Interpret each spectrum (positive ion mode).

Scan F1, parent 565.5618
VERY STRONG [>70%]: 310.3105 [C20H40NO+]	282.2791 [C18H36NO+] | MEDIUM [10-30%]: 327.3362 [C20H43N2O+]	311.3113	309.3294 [C20H41N2+]	299.3034 [C18H39N2O+]	283.2807	281.2970 [C18H37N2+] | WEAK [<10%]: 565.5573	328.3344	312.3131	300.3127	284.2853	123.0355
Assignment: Best ion formula, uncertain: C36H73N2O2+. This scan alone may not settle the call. tR 14.0 min.
Chance of each structure for C36H72N2O2 [M+H]+: N-[2-(hexadecanoylamino)ethyl]octadecanamide, CCCCCCCCCCCCCCCCCC(=O)NCCNC(=O)CCCCCCCCCCCCCCC 0.39 | none of these 0.61

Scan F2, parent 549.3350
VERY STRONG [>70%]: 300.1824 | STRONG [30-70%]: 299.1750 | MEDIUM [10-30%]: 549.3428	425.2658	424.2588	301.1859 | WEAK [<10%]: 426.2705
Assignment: Best ion formula, uncertain: C32H43N4O4+. What was isolated is the M+2 isotope of that ion. tR 3.0 min.

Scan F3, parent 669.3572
VERY STRONG [>70%]: 306.2798 [C20H36NO+] | MEDIUM [10-30%]: 318.0517	307.2829	286.0262 | WEAK [<10%]: 622.0255	366.0889	364.0965	347.0920	346.0849	320.0461	288.0230
Assignment: Best ion formula, uncertain: C38H54ClN2O6+. tR 11.2 min.
Chance of each structure for C38H53ClN2O6 [M+H]+: CCCCCC=CCC=CCCCCCCCC(=O)NCCOCc1nc(C)c(C(=O)OC)c(-c2ccccc2Cl)c1C(=O)OCC (in silico) 0.18 | none of these 0.82

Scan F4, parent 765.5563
VERY STRONG [>70%]: 357.2783 [C24H37O2+]	355.2631 [C24H35O2+] | MEDIUM [10-30%]: 730.5508	729.5480 [C48H73O5+]	373.2733 [C24H37O3+]	358.2820	356.2678	337.2526 [C24H33O+]	309.2585 [C23H33+] | WEAK [<10%]: 374.2776	339.2683 [C24H35O+]	338.2545	310.2621	261.1839	247.1671	245.1525 [C16H21O2+]	243.2100	215.1799 [C16H23+]	149.1310
Assignment: Best ion formula, uncertain: C48H77O7+. tR 10.6 min.
Chance of each structure for C48H76O7 [M+H]+: CC(CCC(=O)OC1CCC2(C)C(CCC3C2CC(O)C2(C)C(C(C)CCC(=O)O)CCC32)C1)C1CCC2C3CCC4CC(O)CCC4(C)C3CC(=O)C12C 0.15 | none of these 0.85

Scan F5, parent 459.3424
VERY STRONG [>70%]: 165.0896 [C10H13O2+] | STRONG [30-70%]: 149.0934 | MEDIUM [10-30%]: 457.3489	203.1092	191.1046 [C12H15O2+]	163.1132 [C11H15O+]	149.1356	147.1166 [C11H15+]	121.0992 [C9H13+]	107.0831 | WEAK [<10%]: 231.1349	227.1882	205.1963 [C15H25+]	178.0916	177.1629 [C13H21+]	175.1440	175.1024	173.0978 [C12H13O+]	161.1310 [C12H17+]	143.0035	137.0552	135.1196	133.0853	121.0606	120.0820	117.0702 [C9H9+]	105.0686 [C8H9+]	77.0395 [C6H5+]
Assignment: Best ion formula, uncertain: C29H47O4+. This ion alone may not settle the call. tR 9.3 min.

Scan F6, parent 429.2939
VERY STRONG [>70%]: 411.2882 [C27H39O3+] | STRONG [30-70%]: 393.2783 [C27H37O2+]	267.1748 [C19H23O+]	229.1600 [C16H21O+] | MEDIUM [10-30%]: 429.2992 [C27H41O4+ precursor]	412.2913	315.2323 [C21H31O2+]	297.2230 [C21H29O+]	285.1864 [C19H25O2+]	249.1625	243.1761 [C17H23O+]	225.1635 [C17H21+]	215.1431 [C15H19O+]	211.1486 [C16H19+]	203.1419 [C14H19O+]	199.1474 [C15H19+]	193.1219 [C12H17O2+]	185.1321 [C14H17+]	181.1219 [C11H17O2+]	173.0950 [C12H13O+]	171.1159 [C13H15+]	165.1248	159.0795 [C11H11O+]	145.1001 [C11H13+]	125.0951 [C8H13O+]	121.0637 [C8H9O+]	109.0622	107.0836 [C8H11+]
Assignment: Likely formula C27H40O4 ([M+H]+, ion C27H41O4+). tR 6.1 min.

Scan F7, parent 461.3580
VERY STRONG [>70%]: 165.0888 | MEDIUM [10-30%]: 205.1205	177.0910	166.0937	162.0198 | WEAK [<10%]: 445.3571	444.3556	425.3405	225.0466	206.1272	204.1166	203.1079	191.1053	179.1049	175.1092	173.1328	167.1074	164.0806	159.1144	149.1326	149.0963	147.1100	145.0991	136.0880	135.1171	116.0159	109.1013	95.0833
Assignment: Best ion formula, uncertain: C29H49O4+. This scan alone may not settle the call. Much of the strong signal is not assigned to this ion. tR 9.1 min.

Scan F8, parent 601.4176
VERY STRONG [>70%]: 221.1532 [C14H21O2+] | STRONG [30-70%]: 340.2299	203.1381	165.0896 [C10H13O2+] | MEDIUM [10-30%]: 440.2948	427.2790 [C27H39O4+]	352.2383	313.2129 [C21H29O2+]	287.1940	247.1682 [C16H23O2+]	234.1563	222.1561	211.1494 [C16H19+]	207.1331	197.1326 [C15H17+]	193.1226 [C12H17O2+]	183.1163 [C14H15+]	173.0936	163.1099 [C11H15O+]	159.1147	157.0969	151.0737 [C9H11O2+]	145.0983	135.0783	133.1006 [C10H13+]	123.0800 [C8H11O+]	121.0986	119.0836 [C9H11+]
Assignment: Best ion formula, uncertain: C40H57O4+. tR 10.7 min.

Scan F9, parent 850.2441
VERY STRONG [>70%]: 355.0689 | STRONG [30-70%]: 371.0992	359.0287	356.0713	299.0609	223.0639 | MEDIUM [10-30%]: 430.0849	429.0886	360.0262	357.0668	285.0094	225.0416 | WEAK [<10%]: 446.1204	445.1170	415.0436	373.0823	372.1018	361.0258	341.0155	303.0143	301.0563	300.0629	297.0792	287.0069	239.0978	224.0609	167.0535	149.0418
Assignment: Reads as siloxane background ion. tR 14.3 min.

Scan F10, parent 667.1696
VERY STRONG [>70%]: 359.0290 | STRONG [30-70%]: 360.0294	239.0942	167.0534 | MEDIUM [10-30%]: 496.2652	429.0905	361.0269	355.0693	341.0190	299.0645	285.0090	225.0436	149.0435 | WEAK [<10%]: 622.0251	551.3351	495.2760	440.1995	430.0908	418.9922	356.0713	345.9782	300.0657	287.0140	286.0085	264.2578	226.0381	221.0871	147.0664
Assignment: Reads as siloxane background ion. tR 12.6 min.

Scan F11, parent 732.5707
VERY STRONG [>70%]: 414.3016 [C26H40NO3+] | MEDIUM [10-30%]: 415.3042	339.2694 [C24H35O+] | WEAK [<10%]: 340.2679	332.2300	322.2582 [C16H36NO5+]	321.2590 [C24H33+]	311.2824	306.1998	304.1841	264.1637	257.1927	252.1646	229.1922	229.1576 [C16H21O+]	216.1863	215.1826	212.1468	201.1647 [C15H21+]	184.0705	163.1508	161.1289	159.1128	158.0781	149.1273	147.1203	135.1198	133.1021
Assignment: Likely formula C44H77NO7 ([M+H]+, ion C44H78NO7+). tR 12.0 min.
Chance of each structure for C44H77NO7 [M+H]+: CCCCCCC(O)CCCCCCCCCCC(=O)OC1CCC2(C)C(CCC3C2CC(O)C2(C)C(C(C)CCC(=O)NCC(=O)O)CCC32)C1 (in silico) 0.16 | none of these 0.84

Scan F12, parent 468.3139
VERY STRONG [>70%]: 187.0352 [C9H8NaO3+] | MEDIUM [10-30%]: 468.3199	319.2569 [C19H36NaO2+]	189.1608	175.1472 | WEAK [<10%]: 409.3413	323.1428	245.2310	225.0461	203.1736	201.1610	192.1076	188.0386	165.0990	105.0659
Assignment: Tentatively the lipid FA 18:1 amide of tyrosine (C27H43NO4, [M+Na]+). This ion alone may not settle the call. tR 10.0 min.

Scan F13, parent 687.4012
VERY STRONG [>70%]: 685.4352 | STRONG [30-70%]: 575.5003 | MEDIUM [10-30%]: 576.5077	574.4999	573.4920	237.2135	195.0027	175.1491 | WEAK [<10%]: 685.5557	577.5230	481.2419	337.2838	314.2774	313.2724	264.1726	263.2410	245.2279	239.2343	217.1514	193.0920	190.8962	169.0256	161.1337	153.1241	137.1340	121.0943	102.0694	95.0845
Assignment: Best ion formula, uncertain: C44H56NaO5+. This ion alone may not settle the call. tR 13.6 min.

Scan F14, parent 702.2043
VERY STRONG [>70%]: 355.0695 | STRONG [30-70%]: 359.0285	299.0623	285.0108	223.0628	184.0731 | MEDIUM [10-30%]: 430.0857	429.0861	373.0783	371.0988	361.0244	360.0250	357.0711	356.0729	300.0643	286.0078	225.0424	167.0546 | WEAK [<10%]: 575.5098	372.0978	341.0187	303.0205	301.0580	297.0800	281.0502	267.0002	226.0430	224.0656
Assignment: Reads as siloxane background ion. tR 12.6 min.

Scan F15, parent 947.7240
VERY STRONG [>70%]: 485.3605 | STRONG [30-70%]: 484.3494 | MEDIUM [10-30%]: 486.3638 | WEAK [<10%]: 487.3706 [C29H52NaO4+]	486.3197	483.3382	321.2742
Assignment: Best ion formula, uncertain: C58H100NaO8+. This ion alone may not settle the call. tR 8.6 min.

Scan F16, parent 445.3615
VERY STRONG [>70%]: 165.0905 [C10H13O2+] | MEDIUM [10-30%]: 429.3707	428.3659	205.1212 [C13H17O2+]	191.1064 [C12H15O2+]	164.0829 | WEAK [<10%]: 427.3553	219.1400 [C14H19O2+]	206.1278	203.1058 [C13H15O2+]	201.1254	192.1140	189.0896 [C12H13O2+]	177.0890 [C11H13O2+]	175.1132	166.0949	163.1128	149.0953 [C10H13O+]
Assignment: Likely formula C29H48O3 ([M+H]+, ion C29H49O3+). Likely class: Prenol lipids. tR 11.2 min.
Chance of each structure for C29H48O3 [M+H]+: Cc1c(C)c2c(c(C)c1O)CC(=O)C(C)(CCCC(C)CCCC(C)CCCC(C)C)O2 0.17 | Cc1c(C)c2c(c(C)c1O)CCC(C)(CCCC(C)CCCC(C)CCCC1(C)CO1)O2 (in silico) 0.06 | none of these 0.77

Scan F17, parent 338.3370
VERY STRONG [>70%]: 338.3398 [C22H44NO+ precursor]	282.2790 [C18H36NO+] | MEDIUM [10-30%]: 283.2809	111.0835 | WEAK [<10%]: 321.3158 [C22H41O+]	284.2847	264.2432	256.2592	240.2321 [C15H30NO+]	184.0716	149.1304	142.1256	109.1013 [C8H13+]	107.0830	97.1027 [C7H13+]	95.0840 [C7H11+]	93.0668
Assignment: Best ion formula, uncertain: C22H44NO+. tR 11.9 min.

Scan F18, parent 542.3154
VERY STRONG [>70%]: 184.0732 | MEDIUM [10-30%]: 337.2752 [C21H37O3+]	146.9784 | WEAK [<10%]: 483.2443 [C23H41NaO7P+]	185.0739	124.9981
Assignment: Best ion formula, uncertain: C26H50NNaO7P+. Likely class: Glycerophospholipids. tR 5.1 min.

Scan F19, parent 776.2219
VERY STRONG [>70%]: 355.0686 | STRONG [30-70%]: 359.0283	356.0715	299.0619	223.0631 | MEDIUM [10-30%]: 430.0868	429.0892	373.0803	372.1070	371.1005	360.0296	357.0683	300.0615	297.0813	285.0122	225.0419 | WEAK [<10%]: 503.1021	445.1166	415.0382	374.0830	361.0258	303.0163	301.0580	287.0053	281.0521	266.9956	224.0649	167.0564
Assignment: Reads as siloxane background ion. tR 13.5 min.

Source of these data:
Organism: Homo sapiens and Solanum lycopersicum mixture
MS platform: maXis
Material: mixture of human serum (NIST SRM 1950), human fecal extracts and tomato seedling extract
Serum percent: 25
Extract: 70/30 methanol/water, SPE Oasis HLB
Project: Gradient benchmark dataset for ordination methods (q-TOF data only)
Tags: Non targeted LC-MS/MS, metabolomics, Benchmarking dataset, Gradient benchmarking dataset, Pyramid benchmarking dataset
